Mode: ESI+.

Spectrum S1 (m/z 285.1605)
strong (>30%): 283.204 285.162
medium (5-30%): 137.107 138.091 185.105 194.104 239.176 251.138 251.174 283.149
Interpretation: Tentative composition C17H21N2O2+. A better scan would help confirm this. Elutes at 3.2 min.

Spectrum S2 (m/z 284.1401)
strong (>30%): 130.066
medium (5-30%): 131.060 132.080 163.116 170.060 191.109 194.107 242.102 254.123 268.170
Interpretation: [M+H]+ of C16H17N3O2; a weak lead is cyclo(L-Trp-L-Pro), O=C1NC(Cc2c[nH]c3ccccc23)C(=O)N2CCCC12 or something close to it. Estimated probability 0.56. Elutes at 3.2 min.
Chance of each structure for C16H17N3O2 [M+H]+: cyclo(L-Trp-L-Pro), O=C1NC(Cc2c[nH]c3ccccc23)C(=O)N2CCCC12 (0.36) | O=C1NC(Cc2cc3ccccc3[nH]2)C(=O)N2CCCC12 (0.03) | other (0.61)

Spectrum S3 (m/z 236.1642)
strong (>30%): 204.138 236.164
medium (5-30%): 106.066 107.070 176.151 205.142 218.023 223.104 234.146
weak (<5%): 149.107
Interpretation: Precursor loses CH4O to 204.138. Peaks explained: 204.138 C13H18NO+, 106.066 C7H8N+. Tentative composition C14H22NO2+. Estimated probability 0.77. Elutes at 3.3 min.

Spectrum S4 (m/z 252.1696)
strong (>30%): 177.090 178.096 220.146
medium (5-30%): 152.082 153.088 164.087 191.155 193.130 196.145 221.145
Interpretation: Fragment formulas: 220.146 C12H18N3O+, 196.145 C10H18N3O+, 191.155 C12H19N2+, 178.096 C9H12N3O+, 177.090 C11H13O2+, 152.082 C7H10N3O+. C13H22N3O2+; most likely C13H21N3O2 as [M+H]+. No structure assigned. Estimated probability 0.78. Elutes at 3.4 min.

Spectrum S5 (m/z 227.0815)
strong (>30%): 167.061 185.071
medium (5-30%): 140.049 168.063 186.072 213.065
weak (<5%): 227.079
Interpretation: Precursor loses C2H2O to 185.071, C2H4O2 to 167.061. [M+H]+ of C13H10N2O2, probably methyl 9H-pyrido[3,4-b]indole-3-carboxylate, COC(=O)c1cc2c(cn1)[nH]c1ccccc12. Likely class: Indoles and derivatives. Estimated probability 0.74. Elutes at 3.4 min.
Chance of each structure for C13H10N2O2 [M+H]+: methyl 9H-pyrido[3,4-b]indole-3-carboxylate, COC(=O)c1cc2c(cn1)[nH]c1ccccc12 (0.74) | COC(=O)c1nccc2c1[nH]c1ccccc12 (0.08) | other (0.18)

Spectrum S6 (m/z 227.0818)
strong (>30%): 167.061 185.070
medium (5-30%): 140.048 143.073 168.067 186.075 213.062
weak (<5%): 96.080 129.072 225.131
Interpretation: Precursor loses C2H2O to 185.070, C2H4O2 to 167.061. [M+H]+ of C13H10N2O2, probably methyl 9H-pyrido[3,4-b]indole-3-carboxylate, COC(=O)c1cc2c(cn1)[nH]c1ccccc12. Estimated probability 0.72. Elutes at 3.5 min.
Chance of each structure for C13H10N2O2 [M+H]+: methyl 9H-pyrido[3,4-b]indole-3-carboxylate, COC(=O)c1cc2c(cn1)[nH]c1ccccc12 (0.72) | COC(=O)c1nccc2c1[nH]c1ccccc12 (0.08) | other (0.20)

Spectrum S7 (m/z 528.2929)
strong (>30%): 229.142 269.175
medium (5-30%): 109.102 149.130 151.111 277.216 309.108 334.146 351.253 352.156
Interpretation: Assigned ions: 269.175 C15H25O4+, 229.142 C12H21O4+. Tentative composition C23H47NO10P+. Estimated probability 0.69. Elutes at 3.8 min.

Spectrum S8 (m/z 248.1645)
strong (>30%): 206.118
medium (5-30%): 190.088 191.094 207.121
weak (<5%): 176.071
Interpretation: Precursor loses C3H6 to 206.118. C15H22NO2+; most likely C15H21NO2 as [M+H]+. No structure assigned. Estimated probability 0.88. Elutes at 4.2 min.

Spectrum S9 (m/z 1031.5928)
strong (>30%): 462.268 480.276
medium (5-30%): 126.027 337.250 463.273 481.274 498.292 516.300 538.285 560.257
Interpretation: The ion is C52H91N2O14S2+. A better scan would help confirm this. Estimated probability 0.93. Elutes at 4.3 min.
Chance of each structure for C26H45NO7S [2M+H]+: taurohyocholic acid, CC(CCC(=O)NCCS(=O)(=O)O)C1CCC2C3C(O)C(O)C4CC(O)CCC4(C)C3CCC12C (0.30) | Taurocholic acid, CC(CCC(=O)NCCS(=O)(=O)O)C1CCC2C3C(O)CC4CC(O)CCC4(C)C3CC(O)C12C (0.08) | other (0.62)

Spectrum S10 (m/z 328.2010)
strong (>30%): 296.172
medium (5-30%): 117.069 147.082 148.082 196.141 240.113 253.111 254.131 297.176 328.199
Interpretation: Precursor loses CH4O to 296.172. Ranked ion formulas (unconfirmed): C19H26N3O2+ (56% of fragment height). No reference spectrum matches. Elutes at 4.4 min.

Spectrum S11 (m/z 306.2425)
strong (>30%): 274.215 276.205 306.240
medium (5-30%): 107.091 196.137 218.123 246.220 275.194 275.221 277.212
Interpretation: Precursor loses CH4O to 274.215, C2H4O2 to 246.220. Tentative composition C19H32NO2+. Estimated probability 0.57. Elutes at 4.5 min.

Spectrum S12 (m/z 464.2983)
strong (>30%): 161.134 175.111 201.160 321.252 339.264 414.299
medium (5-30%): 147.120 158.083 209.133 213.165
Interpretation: C26H42NO6+; most likely C26H41NO6 as [M+H]+. No structure assigned. Likely class: Steroids and steroid derivatives. A better scan would help confirm this. Estimated probability 0.86. Elutes at 4.6 min.
Chance of each structure for C26H41NO6 [M+H]+: 7-oxo-glycodeoxycholate, CC(CCC(=O)NCC(=O)O)C1CCC2C3C(=O)CC4CC(O)CCC4(C)C3CC(O)C12C (0.44) | other (0.56)

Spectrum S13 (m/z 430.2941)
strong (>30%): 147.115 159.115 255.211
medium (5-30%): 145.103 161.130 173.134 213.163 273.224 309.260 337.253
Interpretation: Tentative composition C26H40NO4+. Estimated probability 0.80. Elutes at 4.6 min.

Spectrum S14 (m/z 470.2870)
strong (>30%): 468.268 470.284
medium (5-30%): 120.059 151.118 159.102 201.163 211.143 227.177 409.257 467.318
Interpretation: Tentative composition C26H41NNaO5+. Another ion of the same compound would help confirm this. Elutes at 4.6 min.

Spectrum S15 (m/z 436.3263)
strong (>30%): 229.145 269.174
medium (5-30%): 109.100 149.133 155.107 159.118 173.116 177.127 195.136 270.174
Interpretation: Main product ions: 229.145 C12H21O4+, 173.116 C9H17O3+, 149.133 C11H17+. C22H46NO7+; most likely C22H42O7 as [M+NH4]+. No structure assigned. Estimated probability 0.73. Elutes at 4.7 min.

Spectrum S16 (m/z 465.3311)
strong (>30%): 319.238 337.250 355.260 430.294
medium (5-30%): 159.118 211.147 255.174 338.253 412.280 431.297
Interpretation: Precursor loses H2O + NH3 to 430.294. [M+NH4]+ of C26H41NO5; best candidate, uncertain: 7-oxo-glycolithocholate, CC(CCC(=O)NCC(=O)O)C1CCC2C3C(=O)CC4CC(O)CCC4(C)C3CCC12C. Likely class: Steroids and steroid derivatives. Estimated probability 0.54. Elutes at 4.8 min.
Chance of each structure for C26H41NO5 [M+NH4]+: 7-oxo-glycolithocholate, CC(CCC(=O)NCC(=O)O)C1CCC2C3C(=O)CC4CC(O)CCC4(C)C3CCC12C (0.54) | other (0.46)

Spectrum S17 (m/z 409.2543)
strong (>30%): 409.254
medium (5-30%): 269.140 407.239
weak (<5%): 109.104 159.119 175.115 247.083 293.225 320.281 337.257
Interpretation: No confident formula. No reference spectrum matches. Elutes at 5.1 min.

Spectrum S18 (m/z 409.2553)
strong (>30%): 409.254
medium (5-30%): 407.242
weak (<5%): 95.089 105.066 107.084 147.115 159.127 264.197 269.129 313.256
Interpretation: The ion is C21H38NaO6+. Another ion of the same compound would help confirm this. Elutes at 5.1 min.

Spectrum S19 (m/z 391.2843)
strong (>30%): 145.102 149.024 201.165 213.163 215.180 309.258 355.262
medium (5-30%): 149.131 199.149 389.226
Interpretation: Precursor loses 2 H2O to 355.262. Likely 12-Ketolithocholic acid, CC(CCC(=O)O)C1CCC2C3CCC4CC(O)CCC4(C)C3CC(=O)C12C or a close isomer (C24H38O4, [M+H]+). Likely class: Steroids and steroid derivatives. Estimated probability 0.71. Elutes at 5.3 min.
Chance of each structure for C24H38O4 [M+H]+: 12-Ketolithocholic acid, CC(CCC(=O)O)C1CCC2C3CCC4CC(O)CCC4(C)C3CC(=O)C12C (0.27) | 3beta-Hydroxy-11-oxo-5beta-cholan-24-oic Acid, CC(CCC(=O)O)C1CCC2C3CCC4CC(O)CCC4(C)C3C(=O)CC12C (0.12) | 3alpha,7beta-Dihydroxy-5beta-chol-22-en-24-oic Acid, CC(C=CC(=O)O)C1CCC2C3C(O)CC4CC(O)CCC4(C)C3CCC12C (0.06) | 7beta-Hydroxy-12-oxo-5beta-cholan-24-oic Acid, CC(CCC(=O)O)C1CCC2C3C(O)CC4CCCCC4(C)C3CC(=O)C12C (0.05) | other (0.50)

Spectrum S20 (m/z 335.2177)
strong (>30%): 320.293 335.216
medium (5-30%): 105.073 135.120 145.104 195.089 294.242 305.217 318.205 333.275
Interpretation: No confident formula. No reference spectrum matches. Elutes at 5.5 min.

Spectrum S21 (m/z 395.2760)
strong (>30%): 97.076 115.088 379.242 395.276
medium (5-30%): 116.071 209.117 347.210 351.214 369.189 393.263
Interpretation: By mass alone: 116.071 C5H10NO2+, 115.088 C5H11N2O+. No confident formula. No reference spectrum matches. Elutes at 5.6 min.

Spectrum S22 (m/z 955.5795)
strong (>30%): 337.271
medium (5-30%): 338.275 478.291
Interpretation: Tentative composition C46H89N2O14P2+. Likely class: Glycerophospholipids. Estimated probability 0.87. Elutes at 5.6 min.

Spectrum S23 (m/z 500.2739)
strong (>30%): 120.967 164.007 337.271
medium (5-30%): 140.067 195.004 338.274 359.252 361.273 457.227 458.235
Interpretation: Precursor loses C2H8NO4P to 359.252. Main product ions: 164.007 C2H8NNaO4P+, 120.967 C2H2O4P+. Probably LPE 18:2, C23H44NO7P, as [M+Na]+. Estimated probability 0.88. Elutes at 5.6 min.

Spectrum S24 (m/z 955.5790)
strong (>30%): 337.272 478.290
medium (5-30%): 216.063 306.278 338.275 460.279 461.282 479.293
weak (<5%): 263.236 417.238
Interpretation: Fragments: 306.278 C20H36NO+, 263.236 C18H31O+. Tentative composition C46H89N2O14P2+. Estimated probability 0.82. Elutes at 5.7 min.

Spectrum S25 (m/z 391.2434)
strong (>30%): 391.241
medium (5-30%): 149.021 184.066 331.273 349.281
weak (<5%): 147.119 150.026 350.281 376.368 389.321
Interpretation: No confident formula. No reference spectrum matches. Elutes at 5.8 min.

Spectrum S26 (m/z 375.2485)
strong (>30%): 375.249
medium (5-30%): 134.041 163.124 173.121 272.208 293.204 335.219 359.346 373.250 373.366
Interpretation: Tentative composition C21H36NaO4+. Another ion of the same compound would help confirm this. Elutes at 6.5 min.

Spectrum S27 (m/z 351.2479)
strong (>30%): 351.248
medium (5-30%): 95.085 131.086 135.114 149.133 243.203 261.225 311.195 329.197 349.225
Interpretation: Tentative composition C19H36NaO4+. Another ion of the same compound would help confirm this. Elutes at 6.7 min.

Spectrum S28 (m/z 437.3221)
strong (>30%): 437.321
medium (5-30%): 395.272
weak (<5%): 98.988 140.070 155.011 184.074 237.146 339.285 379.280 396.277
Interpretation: Precursor loses C3H6 to 395.272. No confident formula. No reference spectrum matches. Elutes at 6.7 min.

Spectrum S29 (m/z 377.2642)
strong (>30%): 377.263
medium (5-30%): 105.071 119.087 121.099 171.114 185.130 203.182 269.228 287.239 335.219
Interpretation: Precursor loses C3H6 to 335.219. Tentative composition C21H38NaO4+. Another ion of the same compound would help confirm this. Estimated probability 0.79. Elutes at 6.8 min.

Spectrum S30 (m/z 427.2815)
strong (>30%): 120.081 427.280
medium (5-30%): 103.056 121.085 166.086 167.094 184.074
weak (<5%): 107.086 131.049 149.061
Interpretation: Ranked ion formulas (unconfirmed): C22H39N2O6+ (81% of fragment height). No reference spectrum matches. Elutes at 7.0 min.

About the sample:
Source given for the study: animalia
Instrument: maXis
Preparation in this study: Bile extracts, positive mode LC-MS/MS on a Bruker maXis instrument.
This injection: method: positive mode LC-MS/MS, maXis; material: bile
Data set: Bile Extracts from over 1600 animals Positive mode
Tags: Bile Acids, Animals, Bile Salts
